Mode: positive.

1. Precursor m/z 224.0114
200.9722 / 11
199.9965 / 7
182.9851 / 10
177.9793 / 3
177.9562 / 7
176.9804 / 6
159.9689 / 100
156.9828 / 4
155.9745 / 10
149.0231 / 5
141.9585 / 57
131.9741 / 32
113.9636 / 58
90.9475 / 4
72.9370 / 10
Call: Reads as inorganic or metal-containing ion. Elutes at 112 s.

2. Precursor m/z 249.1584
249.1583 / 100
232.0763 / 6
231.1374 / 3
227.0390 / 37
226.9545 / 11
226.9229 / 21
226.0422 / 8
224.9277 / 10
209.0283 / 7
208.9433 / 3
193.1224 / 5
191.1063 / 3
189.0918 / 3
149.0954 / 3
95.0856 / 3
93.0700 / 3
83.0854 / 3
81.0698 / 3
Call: By mass alone: 149.0954 C10H13O+, 95.0856 C7H11+, 93.0700 C7H9+, 83.0854 C6H11+, 81.0698 C6H9+. Elutes at 110 s.

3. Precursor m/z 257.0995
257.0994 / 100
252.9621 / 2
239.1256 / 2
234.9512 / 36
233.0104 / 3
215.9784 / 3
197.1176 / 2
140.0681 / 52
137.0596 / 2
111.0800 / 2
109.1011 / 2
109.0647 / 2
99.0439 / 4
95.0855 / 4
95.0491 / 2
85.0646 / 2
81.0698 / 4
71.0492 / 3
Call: Ion formula C10H18NaO6+; adduct and structure open. Another ion of the same compound would help confirm this. Elutes at 120 s.

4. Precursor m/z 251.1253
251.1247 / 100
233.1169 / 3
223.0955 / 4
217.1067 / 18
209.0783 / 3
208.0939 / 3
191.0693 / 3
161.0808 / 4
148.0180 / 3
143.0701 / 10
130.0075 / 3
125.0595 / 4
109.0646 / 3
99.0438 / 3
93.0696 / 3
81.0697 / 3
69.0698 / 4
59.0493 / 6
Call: Likely formula C12H20O4 ([M+Na]+, ion C12H20NaO4+). A better scan would help confirm this. Elutes at 123 s.
Fragment ions: 251.1247: C12H20NaO4+ (precursor); 209.0783: C9H14NaO4+ loss of C3H6; 161.0808: C7H13O4+ loss of C5H7Na; 143.0701: C7H11O3+; 125.0595: C7H9O2+; 109.0646: C7H9O+; 99.0438: C5H7O2+; 93.0696: C7H9+; 81.0697: C6H9+; 69.0698: C5H9+; 59.0493: C3H7O+

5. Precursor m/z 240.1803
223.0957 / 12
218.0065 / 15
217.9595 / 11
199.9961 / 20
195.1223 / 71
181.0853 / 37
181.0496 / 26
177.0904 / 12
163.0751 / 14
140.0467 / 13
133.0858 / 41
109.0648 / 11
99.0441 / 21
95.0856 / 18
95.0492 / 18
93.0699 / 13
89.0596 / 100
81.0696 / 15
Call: Likely formula C10H22O5 ([M+NH4]+, ion C10H26NO5+). A better scan would help confirm this. Elutes at 120 s.
Fragment ions: 195.1223: C8H19O5+ loss of C2H7N; 109.0648: C7H9O+; 99.0441: C5H7O2+; 95.0856: C7H11+; 95.0492: C6H7O+; 93.0699: C7H9+; 89.0596: C4H9O2+; 81.0696: C6H9+

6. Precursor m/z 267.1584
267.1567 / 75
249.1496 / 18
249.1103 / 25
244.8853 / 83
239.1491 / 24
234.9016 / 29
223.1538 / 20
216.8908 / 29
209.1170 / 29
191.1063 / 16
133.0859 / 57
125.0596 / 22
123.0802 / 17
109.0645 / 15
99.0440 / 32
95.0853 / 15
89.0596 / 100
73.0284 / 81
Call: Best ion formula, uncertain: C15H23O4+. A better scan would help confirm this. Elutes at 123 s.
Fragment ions: 267.1567: C15H23O4+ (precursor); 209.1170: C12H17O3+ loss of C3H6O; 191.1063: C12H15O2+ loss of C3H8O2; 125.0596: C7H9O2+; 123.0802: C8H11O+; 109.0645: C7H9O+; 99.0440: C5H7O2+; 95.0853: C7H11+; 73.0284: C3H5O2+

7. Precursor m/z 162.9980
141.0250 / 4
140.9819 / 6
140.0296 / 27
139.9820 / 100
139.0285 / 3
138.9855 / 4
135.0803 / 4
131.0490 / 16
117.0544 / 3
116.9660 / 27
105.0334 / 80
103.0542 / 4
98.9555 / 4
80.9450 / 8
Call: Reads as inorganic or metal-containing ion. A better scan would help confirm this. Elutes at 121 s.

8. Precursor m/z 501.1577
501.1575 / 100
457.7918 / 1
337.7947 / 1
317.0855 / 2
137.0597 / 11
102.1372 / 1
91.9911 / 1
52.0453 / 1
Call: Best ion formula, uncertain: C20H30NaO13+. Elutes at 113 s.
Fragment ions: 501.1575: C20H30NaO13+ (precursor); 317.0855: C13H17O9+; 137.0597: C8H9O2+

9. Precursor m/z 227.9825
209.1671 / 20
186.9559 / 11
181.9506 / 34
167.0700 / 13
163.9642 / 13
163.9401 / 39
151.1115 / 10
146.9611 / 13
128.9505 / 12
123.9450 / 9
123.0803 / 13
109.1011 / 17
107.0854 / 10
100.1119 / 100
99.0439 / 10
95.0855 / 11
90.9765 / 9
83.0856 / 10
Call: Reads as iron adduct ion (FeC6H8N2O4+). Elutes at 118 s.

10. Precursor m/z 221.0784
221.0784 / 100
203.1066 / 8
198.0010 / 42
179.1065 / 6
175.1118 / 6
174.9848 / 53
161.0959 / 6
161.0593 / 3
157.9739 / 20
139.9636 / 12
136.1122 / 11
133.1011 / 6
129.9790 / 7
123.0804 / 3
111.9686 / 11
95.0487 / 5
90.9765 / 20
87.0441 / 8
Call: Likely formula C10H14O4 ([M+Na]+, ion C10H14NaO4+). Some main peaks are unassigned, so the spectrum may be mixed. Elutes at 119 s.

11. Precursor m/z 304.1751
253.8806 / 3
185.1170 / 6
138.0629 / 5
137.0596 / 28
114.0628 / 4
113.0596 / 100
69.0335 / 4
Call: [M+NH4]+ of C14H22O6, probably C=C(C)C(=O)OCCOCCOCCOC(=O)C(=C)C. Class: Carboxylic acids and derivatives. Elutes at 115 s.
Fragment ions: 185.1170: C10H17O3+; 137.0596: C8H9O2+; 113.0596: C6H9O2+
Possible structures for C14H22O6 [M+NH4]+ (probability): C=C(C)C(=O)OCCOCCOCCOC(=O)C(=C)C: 0.76; none of these: 0.24

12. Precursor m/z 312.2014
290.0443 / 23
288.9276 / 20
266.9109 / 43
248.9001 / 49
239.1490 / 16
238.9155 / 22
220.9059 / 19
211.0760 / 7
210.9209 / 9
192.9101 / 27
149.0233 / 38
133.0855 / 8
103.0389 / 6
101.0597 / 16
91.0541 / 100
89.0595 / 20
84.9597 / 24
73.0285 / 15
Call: Best ion formula, uncertain: C13H30NO7+. A better scan would help confirm this. Elutes at 118 s.

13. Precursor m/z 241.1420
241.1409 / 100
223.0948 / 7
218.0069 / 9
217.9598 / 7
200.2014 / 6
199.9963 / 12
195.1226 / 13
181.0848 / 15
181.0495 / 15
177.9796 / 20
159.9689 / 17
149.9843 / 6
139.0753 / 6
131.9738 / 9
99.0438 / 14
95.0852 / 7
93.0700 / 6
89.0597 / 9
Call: Mass differences fit C6H10O4 to 95.0852. By mass alone: 139.0753 C8H11O2+, 99.0438 C5H7O2+, 95.0852 C7H11+, 93.0700 C7H9+, 89.0597 C4H9O2+. Elutes at 119 s.

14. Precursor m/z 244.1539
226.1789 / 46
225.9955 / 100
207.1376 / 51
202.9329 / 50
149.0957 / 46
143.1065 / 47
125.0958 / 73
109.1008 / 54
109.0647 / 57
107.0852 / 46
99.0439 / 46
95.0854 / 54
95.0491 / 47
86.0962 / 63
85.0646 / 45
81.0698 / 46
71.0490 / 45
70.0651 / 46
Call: Ion formula C12H22NO4+; adduct and structure open. Elutes at 117 s.
Fragment ions: 149.0957: C10H13O+ loss of C2H9NO3; 143.1065: C8H15O2+; 125.0958: C8H13O+; 109.1008: C8H13+; 109.0647: C7H9O+; 107.0852: C8H11+; 99.0439: C5H7O2+; 95.0854: C7H11+; 95.0491: C6H7O+; 85.0646: C5H9O+; 81.0698: C6H9+; 71.0490: C4H7O+

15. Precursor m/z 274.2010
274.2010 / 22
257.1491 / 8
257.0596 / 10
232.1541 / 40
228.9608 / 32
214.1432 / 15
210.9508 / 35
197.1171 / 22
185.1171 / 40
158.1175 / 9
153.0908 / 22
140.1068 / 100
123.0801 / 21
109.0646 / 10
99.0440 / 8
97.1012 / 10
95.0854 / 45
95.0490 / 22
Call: Ion formula C14H28NO4+; adduct and structure open. A better scan would help confirm this. Elutes at 122 s.
Fragment ions: 274.2010: C14H28NO4+ (precursor); 232.1541: C11H22NO4+ loss of C3H6; 214.1432: C11H20NO3+ loss of C3H8O; 197.1171: C11H17O3+ loss of C3H11NO; 185.1171: C10H17O3+ loss of C4H11NO; 158.1175: C8H16NO2+; 123.0801: C8H11O+; 109.0646: C7H9O+; 99.0440: C5H7O2+; 97.1012: C7H13+; 95.0854: C7H11+; 95.0490: C6H7O+

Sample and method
MS platform: Q Exactive
This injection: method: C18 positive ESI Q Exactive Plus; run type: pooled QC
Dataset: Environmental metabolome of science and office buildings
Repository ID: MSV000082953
